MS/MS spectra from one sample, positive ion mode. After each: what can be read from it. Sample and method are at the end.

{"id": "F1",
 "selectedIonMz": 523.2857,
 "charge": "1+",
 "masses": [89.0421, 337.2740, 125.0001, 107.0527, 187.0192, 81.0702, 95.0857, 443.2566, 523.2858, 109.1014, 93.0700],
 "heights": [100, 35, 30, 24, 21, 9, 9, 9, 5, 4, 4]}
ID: Small ions: 95.0857 C7H11+, 81.0702 C6H9+. RT = 10.0 min

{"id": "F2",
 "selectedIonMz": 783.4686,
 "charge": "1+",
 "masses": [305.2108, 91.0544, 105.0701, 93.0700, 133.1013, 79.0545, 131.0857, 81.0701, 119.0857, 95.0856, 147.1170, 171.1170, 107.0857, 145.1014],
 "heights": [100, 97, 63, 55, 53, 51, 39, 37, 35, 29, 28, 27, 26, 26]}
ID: Small ions: 171.1170 C13H15+, 147.1170 C11H15+, 145.1014 C11H13+, 133.1013 C10H13+, 131.0857 C10H11+, 119.0857 C9H11+, 107.0857 C8H11+, 105.0701 C8H9+, 95.0856 C7H11+, 93.0700 C7H9+, 91.0544 C7H7+, 81.0701 C6H9+, 79.0545 C6H7+. Commonly read as 91.0544 (benzyl or tropylium), though other structures fit. RT = 10.3 min

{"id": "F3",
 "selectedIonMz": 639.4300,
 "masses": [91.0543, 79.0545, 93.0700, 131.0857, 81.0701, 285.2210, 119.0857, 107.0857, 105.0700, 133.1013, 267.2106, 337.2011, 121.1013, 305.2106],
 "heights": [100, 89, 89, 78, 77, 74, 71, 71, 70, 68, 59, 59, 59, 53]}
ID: Small ions: 133.1013 C10H13+, 131.0857 C10H11+, 121.1013 C9H13+, 119.0857 C9H11+, 107.0857 C8H11+, 105.0700 C8H9+, 93.0700 C7H9+, 91.0543 C7H7+, 81.0701 C6H9+, 79.0545 C6H7+. Commonly read as 91.0543 (benzyl or tropylium), though other structures fit. Candidate ion formulas, none certain: C36H63O7S+ (100% of fragment height). RT = 10.4 min

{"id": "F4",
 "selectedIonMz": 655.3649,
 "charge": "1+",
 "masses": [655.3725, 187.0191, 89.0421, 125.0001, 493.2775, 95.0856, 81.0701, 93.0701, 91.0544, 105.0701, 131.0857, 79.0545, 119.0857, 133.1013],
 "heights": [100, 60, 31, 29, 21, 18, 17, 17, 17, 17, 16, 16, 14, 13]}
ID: Small ions: 133.1013 C10H13+, 131.0857 C10H11+, 119.0857 C9H11+, 105.0701 C8H9+, 95.0856 C7H11+, 93.0701 C7H9+, 91.0544 C7H7+, 81.0701 C6H9+, 79.0545 C6H7+. Commonly read as 91.0544 (benzyl or tropylium), though other structures fit. RT = 10.5 min

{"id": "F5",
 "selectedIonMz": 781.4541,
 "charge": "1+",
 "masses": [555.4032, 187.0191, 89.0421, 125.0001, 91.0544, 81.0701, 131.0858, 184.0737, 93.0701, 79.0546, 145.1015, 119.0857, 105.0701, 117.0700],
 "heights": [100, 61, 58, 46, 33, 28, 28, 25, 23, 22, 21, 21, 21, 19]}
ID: Small ions: 145.1015 C11H13+, 131.0858 C10H11+, 119.0857 C9H11+, 117.0700 C9H9+, 105.0701 C8H9+, 93.0701 C7H9+, 91.0544 C7H7+, 81.0701 C6H9+, 79.0546 C6H7+. Commonly read as 91.0544 (benzyl or tropylium), though other structures fit. RT = 10.5 min

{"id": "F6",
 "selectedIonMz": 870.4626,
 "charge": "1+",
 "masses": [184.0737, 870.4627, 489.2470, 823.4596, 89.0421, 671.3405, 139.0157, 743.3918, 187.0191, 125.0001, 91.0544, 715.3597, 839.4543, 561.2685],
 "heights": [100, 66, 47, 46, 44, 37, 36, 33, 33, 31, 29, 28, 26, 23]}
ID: Small ions: 91.0544 C7H7+. Commonly read as 91.0544 (benzyl or tropylium), though other structures fit. RT = 10.6 min

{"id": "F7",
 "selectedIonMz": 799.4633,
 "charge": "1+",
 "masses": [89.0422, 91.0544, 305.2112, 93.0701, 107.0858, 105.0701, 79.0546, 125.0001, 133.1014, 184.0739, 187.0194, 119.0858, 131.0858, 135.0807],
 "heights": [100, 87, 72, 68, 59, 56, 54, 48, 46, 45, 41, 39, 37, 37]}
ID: Small ions: 135.0807 C9H11O+, 133.1014 C10H13+, 131.0858 C10H11+, 119.0858 C9H11+, 107.0858 C8H11+, 105.0701 C8H9+, 93.0701 C7H9+, 91.0544 C7H7+, 79.0546 C6H7+. Commonly read as 91.0544 (benzyl or tropylium), though other structures fit. RT = 10.6 min

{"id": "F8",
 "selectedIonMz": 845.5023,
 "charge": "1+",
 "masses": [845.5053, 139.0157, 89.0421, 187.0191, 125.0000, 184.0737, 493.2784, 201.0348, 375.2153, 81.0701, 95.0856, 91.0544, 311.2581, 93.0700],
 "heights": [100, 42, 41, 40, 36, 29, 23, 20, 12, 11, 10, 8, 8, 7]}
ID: Small ions: 95.0856 C7H11+, 93.0700 C7H9+, 91.0544 C7H7+, 81.0701 C6H9+. Commonly read as 91.0544 (benzyl or tropylium), though other structures fit. RT = 10.7 min

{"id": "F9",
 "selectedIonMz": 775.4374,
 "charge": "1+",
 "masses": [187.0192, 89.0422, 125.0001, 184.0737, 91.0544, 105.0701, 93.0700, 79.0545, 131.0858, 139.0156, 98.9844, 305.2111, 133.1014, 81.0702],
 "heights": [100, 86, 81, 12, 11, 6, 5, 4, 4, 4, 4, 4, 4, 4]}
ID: Small ions: 105.0701 C8H9+, 91.0544 C7H7+. RT = 10.8 min

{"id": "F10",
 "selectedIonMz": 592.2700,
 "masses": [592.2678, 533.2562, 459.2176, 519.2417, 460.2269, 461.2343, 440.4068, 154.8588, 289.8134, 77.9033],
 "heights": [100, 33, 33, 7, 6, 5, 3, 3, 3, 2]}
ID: Neutral losses: C5H8O4 to 460.2269. Candidate ion formulas, none certain: C37H38NO6+ (74% of fragment height). Assuming C37H38NO6+: assigned ions: 461.2343 C29H33O5+, 460.2269 C32H30NO2+, 459.2176 C29H31O5+. RT = 11.3 min

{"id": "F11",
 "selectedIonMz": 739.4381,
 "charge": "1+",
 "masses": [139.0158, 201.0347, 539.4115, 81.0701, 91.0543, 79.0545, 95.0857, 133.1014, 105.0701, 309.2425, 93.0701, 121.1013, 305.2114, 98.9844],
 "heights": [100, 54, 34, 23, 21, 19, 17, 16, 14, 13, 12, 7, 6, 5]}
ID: Small ions: 133.1014 C10H13+, 121.1013 C9H13+, 105.0701 C8H9+, 95.0857 C7H11+, 93.0701 C7H9+, 91.0543 C7H7+, 81.0701 C6H9+, 79.0545 C6H7+. Commonly read as 91.0543 (benzyl or tropylium), though other structures fit. RT = 11.4 min

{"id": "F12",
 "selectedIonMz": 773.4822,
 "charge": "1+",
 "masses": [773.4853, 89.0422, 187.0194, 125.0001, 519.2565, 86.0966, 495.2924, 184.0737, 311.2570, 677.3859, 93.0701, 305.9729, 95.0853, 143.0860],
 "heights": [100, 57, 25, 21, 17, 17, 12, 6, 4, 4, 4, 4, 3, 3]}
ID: Small ions: 143.0860 C11H11+, 95.0853 C7H11+, 93.0701 C7H9+, 86.0966 C5H12N+. RT = 11.6 min

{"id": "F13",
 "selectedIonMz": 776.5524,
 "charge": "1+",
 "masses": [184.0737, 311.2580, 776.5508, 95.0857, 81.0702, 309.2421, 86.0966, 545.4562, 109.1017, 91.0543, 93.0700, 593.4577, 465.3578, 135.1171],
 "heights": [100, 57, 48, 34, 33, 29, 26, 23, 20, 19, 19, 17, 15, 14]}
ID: Small ions: 135.1171 C10H15+, 109.1017 C8H13+, 95.0857 C7H11+, 93.0700 C7H9+, 91.0543 C7H7+, 86.0966 C5H12N+, 81.0702 C6H9+. Commonly read as 91.0543 (benzyl or tropylium), though other structures fit. RT = 11.6 min

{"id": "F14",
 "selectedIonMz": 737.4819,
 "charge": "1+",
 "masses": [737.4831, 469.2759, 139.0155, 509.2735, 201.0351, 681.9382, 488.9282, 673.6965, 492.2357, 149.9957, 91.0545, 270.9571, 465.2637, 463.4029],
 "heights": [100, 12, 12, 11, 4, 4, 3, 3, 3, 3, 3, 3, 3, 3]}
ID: Small ions: 91.0545 C7H7+. Commonly read as 91.0545 (benzyl or tropylium), though other structures fit. RT = 11.7 min

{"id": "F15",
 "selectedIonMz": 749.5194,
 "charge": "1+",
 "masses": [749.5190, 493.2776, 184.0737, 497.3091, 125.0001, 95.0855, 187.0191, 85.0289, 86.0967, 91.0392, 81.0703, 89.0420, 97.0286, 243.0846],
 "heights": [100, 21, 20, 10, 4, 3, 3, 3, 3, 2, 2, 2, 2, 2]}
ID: Small ions: 97.0286 C5H5O2+, 95.0855 C7H11+, 91.0392 C3H7O3+, 86.0967 C5H12N+, 85.0289 C4H5O2+, 81.0703 C6H9+. RT = 11.8 min

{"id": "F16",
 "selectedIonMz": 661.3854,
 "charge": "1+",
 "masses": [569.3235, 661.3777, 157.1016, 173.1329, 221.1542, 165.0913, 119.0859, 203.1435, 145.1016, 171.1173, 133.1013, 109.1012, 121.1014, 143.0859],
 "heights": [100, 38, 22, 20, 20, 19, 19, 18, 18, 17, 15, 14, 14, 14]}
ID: Small ions: 173.1329 C13H17+, 171.1173 C13H15+, 157.1016 C12H13+, 145.1016 C11H13+, 143.0859 C11H11+, 133.1013 C10H13+, 121.1014 C9H13+, 119.0859 C9H11+, 109.1012 C8H13+. Candidate ion formulas, none certain: C39H53N2O7+ (100% of fragment height). RT = 12.1 min

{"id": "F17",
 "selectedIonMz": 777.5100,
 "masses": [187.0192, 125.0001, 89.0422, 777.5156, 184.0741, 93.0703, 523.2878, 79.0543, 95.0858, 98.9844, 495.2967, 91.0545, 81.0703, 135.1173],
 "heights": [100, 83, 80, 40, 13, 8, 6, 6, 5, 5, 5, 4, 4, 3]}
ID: Small ions: 95.0858 C7H11+, 93.0703 C7H9+, 79.0543 C6H7+. RT = 12.2 min

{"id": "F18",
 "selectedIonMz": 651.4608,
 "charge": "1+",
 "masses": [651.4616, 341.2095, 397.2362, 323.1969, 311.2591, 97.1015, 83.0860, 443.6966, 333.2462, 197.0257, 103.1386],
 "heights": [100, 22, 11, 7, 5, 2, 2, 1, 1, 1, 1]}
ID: Small ions: 97.1015 C7H13+, 83.0860 C6H11+. RT = 12.5 min

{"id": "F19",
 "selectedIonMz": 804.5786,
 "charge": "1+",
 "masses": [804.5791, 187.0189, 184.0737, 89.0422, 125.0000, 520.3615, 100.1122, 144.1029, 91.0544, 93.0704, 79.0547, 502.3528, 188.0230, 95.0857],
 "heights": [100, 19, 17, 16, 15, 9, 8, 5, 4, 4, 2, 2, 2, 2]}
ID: Small ions: 100.1122 C6H14N+, 95.0857 C7H11+, 93.0704 C7H9+, 91.0544 C7H7+, 79.0547 C6H7+. Commonly read as 91.0544 (benzyl or tropylium), though other structures fit. RT = 12.8 min

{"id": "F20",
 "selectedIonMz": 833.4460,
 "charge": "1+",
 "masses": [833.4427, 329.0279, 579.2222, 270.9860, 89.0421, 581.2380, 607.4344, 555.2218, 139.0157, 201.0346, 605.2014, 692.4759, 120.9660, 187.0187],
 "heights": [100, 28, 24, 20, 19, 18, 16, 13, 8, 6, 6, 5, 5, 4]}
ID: No confident match or formula. RT = 13.1 min

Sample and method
Organism or sample type: Pseudo-nitzschia delicatissima
Instrument: Q-Exactive
Sample metadata: extract: unfiltered; material: culture dissolved organic matter
Title: Pseudonitzschia Metabolomes
Accession: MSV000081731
